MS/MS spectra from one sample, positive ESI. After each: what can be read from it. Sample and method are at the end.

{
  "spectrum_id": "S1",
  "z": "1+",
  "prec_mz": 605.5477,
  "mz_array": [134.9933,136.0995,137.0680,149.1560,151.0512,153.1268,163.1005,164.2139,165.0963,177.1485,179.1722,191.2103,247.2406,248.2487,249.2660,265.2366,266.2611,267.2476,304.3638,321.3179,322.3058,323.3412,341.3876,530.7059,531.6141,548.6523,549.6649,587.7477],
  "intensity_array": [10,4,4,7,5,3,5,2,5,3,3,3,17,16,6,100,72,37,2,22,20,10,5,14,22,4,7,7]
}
Ion formula C39H73O4+; adduct and structure open. A better scan would help confirm this. RT = 3393 s

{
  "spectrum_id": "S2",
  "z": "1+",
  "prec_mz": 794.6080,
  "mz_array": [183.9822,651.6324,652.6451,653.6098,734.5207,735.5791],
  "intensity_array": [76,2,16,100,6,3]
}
Tentative composition C46H85NO7P+. A better scan would help confirm this. RT = 3396 s

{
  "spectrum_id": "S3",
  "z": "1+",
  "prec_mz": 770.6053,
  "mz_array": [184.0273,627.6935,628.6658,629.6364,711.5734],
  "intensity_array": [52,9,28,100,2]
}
Tentative composition C44H85NO7P+. A better scan would help confirm this. RT = 3404 s

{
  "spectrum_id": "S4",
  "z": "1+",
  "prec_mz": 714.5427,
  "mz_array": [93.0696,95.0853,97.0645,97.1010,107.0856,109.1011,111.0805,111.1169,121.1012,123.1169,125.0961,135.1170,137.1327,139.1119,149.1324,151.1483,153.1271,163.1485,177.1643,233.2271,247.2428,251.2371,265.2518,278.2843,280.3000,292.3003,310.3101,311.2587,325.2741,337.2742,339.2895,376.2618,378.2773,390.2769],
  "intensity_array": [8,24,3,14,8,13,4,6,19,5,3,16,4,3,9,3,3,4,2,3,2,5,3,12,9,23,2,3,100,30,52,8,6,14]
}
Likely formula C40H76NO7P ([M+H]+, ion C40H77NO7P+). Likely class: Glycerophospholipids. (p = 0.99). RT = 3415 s.
Assigned peaks: m/z 93.0696 C7H9+; m/z 95.0853 C7H11+; m/z 97.1010 C7H13+; m/z 107.0856 C8H11+; m/z 109.1011 C8H13+; m/z 111.1169 C8H15+; m/z 121.1012 C9H13+; m/z 123.1169 C9H15+; m/z 135.1170 C10H15+; m/z 149.1324 C11H17+; m/z 163.1485 C12H19+; m/z 251.2371 C17H31O+; m/z 278.2843 C19H36N+; m/z 280.3000 C19H38N+; m/z 292.3003 C20H38N+; m/z 325.2741 C20H37O3+; m/z 337.2742 C21H37O3+; m/z 339.2895 C21H39O3+; m/z 376.2618 C19H39NO4P+; m/z 378.2773 C19H41NO4P+; m/z 390.2769 C20H41NO4P+

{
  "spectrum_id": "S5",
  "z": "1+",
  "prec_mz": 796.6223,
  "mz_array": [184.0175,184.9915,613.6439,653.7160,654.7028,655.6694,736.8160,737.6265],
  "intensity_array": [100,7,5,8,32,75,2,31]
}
Tentative composition C46H87NO7P+. RT = 3419 s

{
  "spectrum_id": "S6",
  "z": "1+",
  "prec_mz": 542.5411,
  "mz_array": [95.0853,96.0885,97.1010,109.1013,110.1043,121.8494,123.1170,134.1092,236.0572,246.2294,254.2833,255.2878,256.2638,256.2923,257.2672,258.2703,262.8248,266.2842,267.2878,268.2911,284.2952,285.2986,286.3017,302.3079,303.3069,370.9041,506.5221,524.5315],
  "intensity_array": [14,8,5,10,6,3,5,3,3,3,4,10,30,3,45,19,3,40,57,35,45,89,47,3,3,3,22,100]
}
Losses from the precursor: H2O to 524.5315, 2 H2O to 506.5221. By mass alone: 123.1170 C9H15+, 109.1013 C8H13+, 95.0853 C7H11+. Formula: undetermined. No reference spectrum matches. RT = 3424 s

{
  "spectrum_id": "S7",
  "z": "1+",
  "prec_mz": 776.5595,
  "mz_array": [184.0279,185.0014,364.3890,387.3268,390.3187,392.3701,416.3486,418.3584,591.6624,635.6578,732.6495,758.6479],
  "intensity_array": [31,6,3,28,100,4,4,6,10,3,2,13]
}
Tentative composition C45H79NO7P+. A better scan would help confirm this. RT = 3427 s

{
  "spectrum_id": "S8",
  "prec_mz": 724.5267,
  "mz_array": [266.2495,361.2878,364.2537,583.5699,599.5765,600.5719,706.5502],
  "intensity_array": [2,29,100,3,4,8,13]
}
Tentative composition C41H75NO7P+. (p = 0.60). RT = 3442 s.
Assigned peaks: m/z 600.5719 C40H74NO2+ (loss of CHO5P)

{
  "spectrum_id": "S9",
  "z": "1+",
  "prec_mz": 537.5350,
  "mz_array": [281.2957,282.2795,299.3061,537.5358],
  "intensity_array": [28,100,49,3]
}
[M+H]+ of C34H68N2O2; probably N-[2-(hexadecanoylamino)ethyl]hexadecanamide, CCCCCCCCCCCCCCCC(=O)NCCNC(=O)CCCCCCCCCCCCCCC or a near isomer. Likely class: Fatty Acyls. (p = 0.73). RT = 3442 s.
Structure candidates for C34H68N2O2 [M+H]+, most likely first: N-[2-(hexadecanoylamino)ethyl]hexadecanamide, CCCCCCCCCCCCCCCC(=O)NCCNC(=O)CCCCCCCCCCCCCCC (0.73); 2-hexyl-N-[2-(2-hexyldecanoylamino)ethyl]decanamide, CCCCCCCCC(CCCCCC)C(=O)NCCNC(=O)C(CCCCCC)CCCCCCCC (0.04); none of these (0.23)
Assigned peaks: m/z 281.2957 C18H37N2+; m/z 282.2795 C18H36NO+; m/z 299.3061 C18H39N2O+; m/z 537.5358 C34H69N2O2+ precursor

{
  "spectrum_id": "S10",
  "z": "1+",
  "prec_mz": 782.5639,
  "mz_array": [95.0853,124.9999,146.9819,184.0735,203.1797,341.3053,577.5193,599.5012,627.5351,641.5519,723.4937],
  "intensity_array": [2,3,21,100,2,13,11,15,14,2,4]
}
Tentative composition C42H82NNaO8P+. (p = 0.64). RT = 3444 s.
Assigned peaks: m/z 146.9819 C2H5NaO4P+; m/z 341.3053 C21H41O3+

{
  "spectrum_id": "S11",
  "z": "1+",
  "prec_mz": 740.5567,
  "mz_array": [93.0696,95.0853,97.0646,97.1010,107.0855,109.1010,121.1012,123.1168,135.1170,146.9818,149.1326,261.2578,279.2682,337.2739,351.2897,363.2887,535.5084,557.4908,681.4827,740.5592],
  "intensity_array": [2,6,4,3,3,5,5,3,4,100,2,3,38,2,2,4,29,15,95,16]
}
Likely formula C40H80NO7P ([M+Na]+, ion C40H80NNaO7P+). Likely class: Glycerophospholipids. (p = 0.88). RT = 3444 s.
Assigned peaks: m/z 95.0853 C7H11+; m/z 109.1010 C8H13+; m/z 121.1012 C9H13+; m/z 135.1170 C10H15+; m/z 146.9818 C2H5NaO4P+; m/z 279.2682 C19H35O+; m/z 681.4827 C37H71NaO7P+ (loss of C3H9N); m/z 740.5592 C40H80NNaO7P+ precursor

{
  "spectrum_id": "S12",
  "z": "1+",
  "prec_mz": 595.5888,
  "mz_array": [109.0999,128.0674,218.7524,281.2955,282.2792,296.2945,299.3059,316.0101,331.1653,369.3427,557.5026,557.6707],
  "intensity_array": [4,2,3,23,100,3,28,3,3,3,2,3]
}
Tentative formulas, best first: C36H75N4O2+ (score 0.26, explains 62%). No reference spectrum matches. RT = 3445 s

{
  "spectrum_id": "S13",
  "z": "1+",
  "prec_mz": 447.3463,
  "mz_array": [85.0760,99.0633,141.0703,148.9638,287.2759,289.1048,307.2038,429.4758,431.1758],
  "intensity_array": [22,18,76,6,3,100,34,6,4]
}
Tentative composition C28H47O4+. A better scan would help confirm this. Some main peaks are unassigned, so the spectrum may be mixed. RT = 3446 s

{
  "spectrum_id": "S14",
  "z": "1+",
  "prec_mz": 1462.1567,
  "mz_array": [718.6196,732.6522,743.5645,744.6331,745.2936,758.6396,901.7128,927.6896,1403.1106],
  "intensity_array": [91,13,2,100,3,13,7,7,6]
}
Tentative composition C80H164N2NaO14P2+. This ion alone may not settle the call. Some main peaks are unassigned, so the spectrum may be mixed. RT = 3449 s

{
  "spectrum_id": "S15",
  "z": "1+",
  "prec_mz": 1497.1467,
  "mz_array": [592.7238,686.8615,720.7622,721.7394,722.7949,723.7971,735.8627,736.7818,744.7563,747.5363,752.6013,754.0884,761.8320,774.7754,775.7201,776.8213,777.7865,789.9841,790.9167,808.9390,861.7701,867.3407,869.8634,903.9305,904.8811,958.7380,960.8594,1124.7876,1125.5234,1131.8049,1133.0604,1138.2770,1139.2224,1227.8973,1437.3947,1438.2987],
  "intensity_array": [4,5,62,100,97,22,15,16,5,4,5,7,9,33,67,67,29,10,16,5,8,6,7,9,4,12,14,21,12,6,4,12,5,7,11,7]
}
Tentative composition C82H164NO17P2+. A better scan would help confirm this. Some main peaks are unassigned, so the spectrum may be mixed. RT = 3454 s

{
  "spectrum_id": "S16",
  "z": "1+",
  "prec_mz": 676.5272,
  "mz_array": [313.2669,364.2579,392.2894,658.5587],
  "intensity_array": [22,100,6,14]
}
Ion formula C37H75NO7P+; adduct and structure open. A better scan would help confirm this. RT = 3456 s

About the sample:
Sample origin: Homo sapiens
Instrument: LTQ Orbitrap Velos
Study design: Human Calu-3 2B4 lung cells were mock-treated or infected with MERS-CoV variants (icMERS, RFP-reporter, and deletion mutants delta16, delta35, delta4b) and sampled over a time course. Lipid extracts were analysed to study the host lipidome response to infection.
Time: 18 hours
Treatment: MERS-CoV delta16 mutant infection
Method: lipidomics, positive mode
Material: Calu-3 2B4 cells
Data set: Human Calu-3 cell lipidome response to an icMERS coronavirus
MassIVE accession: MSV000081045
